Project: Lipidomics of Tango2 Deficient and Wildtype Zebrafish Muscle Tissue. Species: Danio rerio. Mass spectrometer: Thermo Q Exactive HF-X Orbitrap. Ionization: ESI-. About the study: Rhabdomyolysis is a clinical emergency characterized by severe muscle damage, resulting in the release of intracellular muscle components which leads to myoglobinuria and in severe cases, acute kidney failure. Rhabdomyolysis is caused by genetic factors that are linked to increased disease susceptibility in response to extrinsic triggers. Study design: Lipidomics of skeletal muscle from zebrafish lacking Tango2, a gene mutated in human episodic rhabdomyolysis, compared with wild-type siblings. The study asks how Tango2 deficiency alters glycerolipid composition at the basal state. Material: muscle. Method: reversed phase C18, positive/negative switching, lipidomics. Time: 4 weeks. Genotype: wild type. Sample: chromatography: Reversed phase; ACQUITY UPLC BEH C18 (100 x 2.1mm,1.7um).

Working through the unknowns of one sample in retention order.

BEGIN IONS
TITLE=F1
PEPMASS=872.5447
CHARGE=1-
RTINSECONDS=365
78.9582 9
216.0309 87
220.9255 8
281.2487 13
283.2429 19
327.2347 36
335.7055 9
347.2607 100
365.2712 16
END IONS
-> Tentatively the lipid PC 40:9 (C48H78NO8P, [M+HCOO]-). Confidence 0.57.
Peak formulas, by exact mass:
  365.2712 C22H37O4-
  347.2607 C22H35O3-
  327.2347 C22H31O2-
  281.2487 C18H33O2-
  216.0309 C11H6NO4-

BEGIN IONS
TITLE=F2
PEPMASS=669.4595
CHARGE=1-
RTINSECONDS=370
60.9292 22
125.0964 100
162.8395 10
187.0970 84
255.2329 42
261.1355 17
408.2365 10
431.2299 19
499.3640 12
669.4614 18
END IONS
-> The ion is C37H65O10-. A better scan would help confirm this.

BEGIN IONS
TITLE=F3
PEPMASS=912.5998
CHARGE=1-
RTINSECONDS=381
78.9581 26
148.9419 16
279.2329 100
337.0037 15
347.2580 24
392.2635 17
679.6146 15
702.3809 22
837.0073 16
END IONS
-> Tentative composition C49H87NO12P-. This ion alone may not settle the call.

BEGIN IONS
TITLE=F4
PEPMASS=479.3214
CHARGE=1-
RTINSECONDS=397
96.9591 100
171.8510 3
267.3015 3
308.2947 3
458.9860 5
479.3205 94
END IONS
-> Tentative composition C28H47O4S-.

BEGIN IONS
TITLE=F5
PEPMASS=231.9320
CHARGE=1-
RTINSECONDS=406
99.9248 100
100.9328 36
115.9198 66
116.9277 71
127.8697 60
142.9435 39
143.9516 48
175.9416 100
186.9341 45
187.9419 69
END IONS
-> Reads as inorganic or metal-containing ion. Confidence 0.80.

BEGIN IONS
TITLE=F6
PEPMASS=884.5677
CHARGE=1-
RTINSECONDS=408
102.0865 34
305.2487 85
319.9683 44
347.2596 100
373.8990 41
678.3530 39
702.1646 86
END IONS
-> Tentatively the lipid PS 39:4 (C45H80NO10P, [M+CH3COO]-).

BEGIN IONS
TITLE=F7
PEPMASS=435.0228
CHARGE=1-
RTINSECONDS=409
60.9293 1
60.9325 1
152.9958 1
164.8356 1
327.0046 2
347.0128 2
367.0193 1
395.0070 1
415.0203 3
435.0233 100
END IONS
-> Reads as inorganic or metal-containing ion. A better scan would help confirm this. Confidence 0.78.

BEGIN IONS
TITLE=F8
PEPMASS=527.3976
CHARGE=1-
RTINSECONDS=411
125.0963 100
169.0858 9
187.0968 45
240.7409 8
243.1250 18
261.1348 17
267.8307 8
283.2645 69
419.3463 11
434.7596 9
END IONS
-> Tentative composition C30H55O7-. A better scan would help confirm this.

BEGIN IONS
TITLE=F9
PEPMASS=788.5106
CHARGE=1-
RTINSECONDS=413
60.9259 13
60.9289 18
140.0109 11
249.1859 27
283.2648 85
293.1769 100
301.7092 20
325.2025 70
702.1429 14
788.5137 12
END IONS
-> Tentative composition C41H75NO11P-. Class: Glycerophospholipids. Confidence 0.68.
Peak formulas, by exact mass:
  788.5137 C41H75NO11P- (precursor)
  325.2025 C18H29O5-
  293.1769 C17H25O4-
  283.2648 C18H35O2-

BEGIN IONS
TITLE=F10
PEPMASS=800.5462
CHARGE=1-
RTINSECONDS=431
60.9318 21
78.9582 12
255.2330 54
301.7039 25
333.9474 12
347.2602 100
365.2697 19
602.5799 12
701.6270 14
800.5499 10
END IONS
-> Tentative composition C43H79NO10P-. Confidence 0.59.
Peak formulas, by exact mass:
  800.5499 C43H79NO10P- (precursor)
  347.2602 C22H35O3-
  255.2330 C16H31O2-

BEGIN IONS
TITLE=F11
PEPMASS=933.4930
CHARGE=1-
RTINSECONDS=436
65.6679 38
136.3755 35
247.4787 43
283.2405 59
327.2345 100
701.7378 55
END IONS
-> Tentative composition C46H79O15P2-. A better scan would help confirm this. Much of the strong signal is not assigned to this ion.

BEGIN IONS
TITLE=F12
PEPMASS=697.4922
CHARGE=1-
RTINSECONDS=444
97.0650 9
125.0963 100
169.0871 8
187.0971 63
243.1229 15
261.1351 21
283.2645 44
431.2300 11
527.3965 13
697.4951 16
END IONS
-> Candidate ion formulas, none certain: C40H65N4O6- 0.10.

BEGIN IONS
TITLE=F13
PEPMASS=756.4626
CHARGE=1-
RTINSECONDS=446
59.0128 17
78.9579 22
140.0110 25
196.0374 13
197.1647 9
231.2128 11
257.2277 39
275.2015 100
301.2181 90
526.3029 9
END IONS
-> Tentative composition C43H67NO8P-. A better scan would help confirm this.

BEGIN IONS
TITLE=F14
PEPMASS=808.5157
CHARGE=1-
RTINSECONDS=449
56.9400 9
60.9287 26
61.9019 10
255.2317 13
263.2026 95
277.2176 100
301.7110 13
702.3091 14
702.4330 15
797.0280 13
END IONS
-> Tentative composition C44H75NO10P-. A better scan would help confirm this. Confidence 0.73.
Peak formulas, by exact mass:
  277.2176 C18H29O2-
  263.2026 C17H27O2-

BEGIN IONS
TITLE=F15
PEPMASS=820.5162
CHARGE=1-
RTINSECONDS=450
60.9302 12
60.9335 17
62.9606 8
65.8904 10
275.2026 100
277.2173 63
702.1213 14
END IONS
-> Likely formula C44H74NO8P ([M+HCOO]-, ion C45H75NO10P-).

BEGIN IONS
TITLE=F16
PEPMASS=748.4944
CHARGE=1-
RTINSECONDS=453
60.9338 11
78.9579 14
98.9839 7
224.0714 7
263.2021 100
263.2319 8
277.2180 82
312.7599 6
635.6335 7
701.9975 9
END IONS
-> Tentative composition C42H71NO8P-. This ion alone may not settle the call. Confidence 0.63.
Peak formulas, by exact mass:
  277.2180 C18H29O2-
  263.2021 C17H27O2-

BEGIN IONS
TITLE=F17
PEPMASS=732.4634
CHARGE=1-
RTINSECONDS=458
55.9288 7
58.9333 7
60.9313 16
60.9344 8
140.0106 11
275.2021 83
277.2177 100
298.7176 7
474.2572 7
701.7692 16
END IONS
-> Candidate ion formulas, none certain: C48H62NO5- 0.65. Top candidate: [M-H]- of C48H63NO5. Assuming C48H62NO5-: assigned ions: 277.2177 C18H29O2-, 275.2021 C18H27O2-.

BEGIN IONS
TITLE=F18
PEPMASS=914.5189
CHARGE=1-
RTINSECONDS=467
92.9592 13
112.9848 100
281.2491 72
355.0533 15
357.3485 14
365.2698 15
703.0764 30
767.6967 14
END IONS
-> Tentative composition C48H78NNaO12P-. This ion alone may not settle the call.

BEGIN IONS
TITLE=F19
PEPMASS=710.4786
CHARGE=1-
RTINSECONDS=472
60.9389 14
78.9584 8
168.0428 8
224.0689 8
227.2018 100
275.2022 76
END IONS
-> Tentative composition C39H69NO8P-.
Peak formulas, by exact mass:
  275.2022 C18H27O2-
  227.2018 C14H27O2-

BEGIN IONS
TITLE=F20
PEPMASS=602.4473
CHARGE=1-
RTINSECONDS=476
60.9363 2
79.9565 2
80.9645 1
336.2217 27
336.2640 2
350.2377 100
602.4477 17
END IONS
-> Tentative composition C33H64NO6S-. Confidence 0.51.
Peak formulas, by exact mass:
  602.4477 C33H64NO6S- (precursor)
  350.2377 C17H36NO4S-
  336.2217 C16H34NO4S-
Ranked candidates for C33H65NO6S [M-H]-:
  CCCCCCC=CCCCCCCC(O)C(=O)N(CC(O)CCCCCCCCCCCCCC)CS(=O)(=O)O 8%
  CCCCCCCCC=CCCCCC(O)C(=O)NC(CS(=O)(=O)O)C(O)CCCCCCCCCCCCCC 3%
  not listed 89%

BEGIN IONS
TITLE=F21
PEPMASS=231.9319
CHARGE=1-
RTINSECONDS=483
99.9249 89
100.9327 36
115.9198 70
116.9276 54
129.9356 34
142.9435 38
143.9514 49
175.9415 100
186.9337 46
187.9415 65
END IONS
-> Reads as inorganic or metal-containing ion. Confidence 0.80.

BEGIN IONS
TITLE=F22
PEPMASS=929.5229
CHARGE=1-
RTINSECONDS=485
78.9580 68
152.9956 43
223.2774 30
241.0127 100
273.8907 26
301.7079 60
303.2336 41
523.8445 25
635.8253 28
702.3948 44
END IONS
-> The ion is C51H78O13P-. A better scan would help confirm this.

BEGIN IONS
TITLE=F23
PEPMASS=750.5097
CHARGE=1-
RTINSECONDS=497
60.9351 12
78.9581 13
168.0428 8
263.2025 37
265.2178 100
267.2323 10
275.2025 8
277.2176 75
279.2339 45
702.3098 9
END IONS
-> Likely formula C42H74NO8P ([M-H]-, ion C42H73NO8P-). Class: Glycerophospholipids. A better scan would help confirm this. Confidence 0.86.
Peak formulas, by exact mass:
  279.2339 C18H31O2-
  277.2176 C18H29O2-
  275.2025 C18H27O2-
  265.2178 C17H29O2-
  263.2025 C17H27O2-

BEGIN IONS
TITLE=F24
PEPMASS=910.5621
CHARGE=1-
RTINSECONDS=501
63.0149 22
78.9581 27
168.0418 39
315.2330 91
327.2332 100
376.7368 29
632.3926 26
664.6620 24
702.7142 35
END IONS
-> Tentative composition C52H81NO10P-.

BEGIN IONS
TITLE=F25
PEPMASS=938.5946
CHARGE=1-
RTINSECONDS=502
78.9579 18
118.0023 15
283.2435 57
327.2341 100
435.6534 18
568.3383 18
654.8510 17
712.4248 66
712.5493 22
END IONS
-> Likely formula C54H86NO10P ([M-H]-, ion C54H85NO10P-). Confidence 0.72.
Peak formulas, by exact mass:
  712.4248 C37H63NO10P-
  327.2341 C22H31O2-
  283.2435 C21H31-

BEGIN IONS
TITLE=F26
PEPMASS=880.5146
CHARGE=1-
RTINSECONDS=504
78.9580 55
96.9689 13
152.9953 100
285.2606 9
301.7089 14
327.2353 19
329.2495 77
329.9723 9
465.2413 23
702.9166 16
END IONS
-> The ion is C50H75NO10P-.

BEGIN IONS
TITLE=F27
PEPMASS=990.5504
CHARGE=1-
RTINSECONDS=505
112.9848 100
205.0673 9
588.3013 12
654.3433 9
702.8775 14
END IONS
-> Tentative composition C54H82NNaO12P-. This ion alone may not settle the call.

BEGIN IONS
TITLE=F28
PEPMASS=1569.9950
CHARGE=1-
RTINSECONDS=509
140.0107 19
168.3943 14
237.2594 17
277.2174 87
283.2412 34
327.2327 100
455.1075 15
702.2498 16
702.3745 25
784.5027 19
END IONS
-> Probably PE 40:9, C45H72NO8P, as [2M-H]-. This ion alone may not settle the call. Confidence 0.77.
Peak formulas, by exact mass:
  327.2327 C15H36O5P-
  283.2412 C16H31N2O2-
  277.2174 C18H29O2-
  237.2594 C17H33-

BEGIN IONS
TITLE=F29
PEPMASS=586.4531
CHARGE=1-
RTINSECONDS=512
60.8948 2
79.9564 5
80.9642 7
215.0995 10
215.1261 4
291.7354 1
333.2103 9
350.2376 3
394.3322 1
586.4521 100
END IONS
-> Tentative composition C33H64NO5S-.

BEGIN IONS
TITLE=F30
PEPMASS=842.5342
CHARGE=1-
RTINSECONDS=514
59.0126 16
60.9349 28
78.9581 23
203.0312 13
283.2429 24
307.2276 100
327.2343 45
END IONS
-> Tentative composition C48H77NO9P-. This ion alone may not settle the call.
